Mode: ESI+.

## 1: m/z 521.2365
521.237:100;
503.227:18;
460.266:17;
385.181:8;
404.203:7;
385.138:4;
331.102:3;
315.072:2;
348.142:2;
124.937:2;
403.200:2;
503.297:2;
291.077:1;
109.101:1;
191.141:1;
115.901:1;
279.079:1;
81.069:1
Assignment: Neutral losses: H2O to 503.227. Small ions: 109.101 C8H13+. RT 12.4 min.

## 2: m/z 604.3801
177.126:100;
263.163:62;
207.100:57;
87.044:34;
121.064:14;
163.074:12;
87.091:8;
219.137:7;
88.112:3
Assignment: Likely Cc1cc(CCC(=O)OCCOCCOCCOC(=O)CCc2cc(C)c(O)c(C(C)(C)C)c2)cc(C(C)(C)C)c1O (C34H50O8, [M+NH4]+). Class: Benzene and substituted derivatives. Estimated probability 0.84. RT 12.5 min.
Assigned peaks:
  87.044: C4H7O2+
  121.064: C8H9O+
  163.074: C10H11O2+
  177.126: C12H17O+
  207.100: C12H15O3+
  219.137: C14H19O2+
  263.163: C16H23O3+
Structure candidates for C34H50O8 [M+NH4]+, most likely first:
  Cc1cc(CCC(=O)OCCOCCOCCOC(=O)CCc2cc(C)c(O)c(C(C)(C)C)c2)cc(C(C)(C)C)c1O (84%)
  not listed (16%)

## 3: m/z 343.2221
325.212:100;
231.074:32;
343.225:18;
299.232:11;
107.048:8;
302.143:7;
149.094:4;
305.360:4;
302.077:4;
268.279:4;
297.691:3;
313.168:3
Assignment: Best ion formula, uncertain: C20H32NaO3+. Estimated probability 0.83. RT 12.5 min.
Assigned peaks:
  107.048: C7H7O+
  299.232: C19H32NaO+
  325.212: C20H30NaO2+
  343.225: precursor

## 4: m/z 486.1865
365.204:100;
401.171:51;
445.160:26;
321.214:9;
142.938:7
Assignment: Tentative formulas, best first: C23H37NO4PS2+, score 0.09. RT 12.5 min.

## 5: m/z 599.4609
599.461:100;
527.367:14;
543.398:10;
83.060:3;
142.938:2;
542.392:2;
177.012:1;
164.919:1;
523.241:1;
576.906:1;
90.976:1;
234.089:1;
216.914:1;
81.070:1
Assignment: Neutral losses: C4H8 to 543.398. Small ions: 83.060 C4H7N2+, 81.070 C6H9+. RT 12.6 min.

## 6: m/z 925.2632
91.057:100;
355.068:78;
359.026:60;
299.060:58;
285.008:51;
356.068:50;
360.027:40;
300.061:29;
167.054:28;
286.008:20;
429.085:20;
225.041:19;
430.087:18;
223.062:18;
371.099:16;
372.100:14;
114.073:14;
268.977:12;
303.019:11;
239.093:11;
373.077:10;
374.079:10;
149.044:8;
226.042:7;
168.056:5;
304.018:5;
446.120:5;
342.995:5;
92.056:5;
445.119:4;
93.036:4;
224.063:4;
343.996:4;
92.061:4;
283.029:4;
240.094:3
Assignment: Likely siloxane background ion. Estimated probability 0.95. RT 12.8 min.

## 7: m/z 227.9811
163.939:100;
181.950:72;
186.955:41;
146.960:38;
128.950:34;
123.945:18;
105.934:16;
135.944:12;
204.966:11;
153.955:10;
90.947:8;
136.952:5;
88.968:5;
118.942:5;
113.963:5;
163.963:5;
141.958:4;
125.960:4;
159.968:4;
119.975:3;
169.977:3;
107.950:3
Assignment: Likely inorganic or metal-containing ion. Estimated probability 0.80. RT 13.8 min.

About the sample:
Source given for the study: environmental samples
Instrument: Q Exactive
Preparation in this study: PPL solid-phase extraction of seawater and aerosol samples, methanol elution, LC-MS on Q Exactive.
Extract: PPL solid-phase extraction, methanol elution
Time: bloom 2A
Dataset: IIN - MART2018 Sea Spray Aerosol
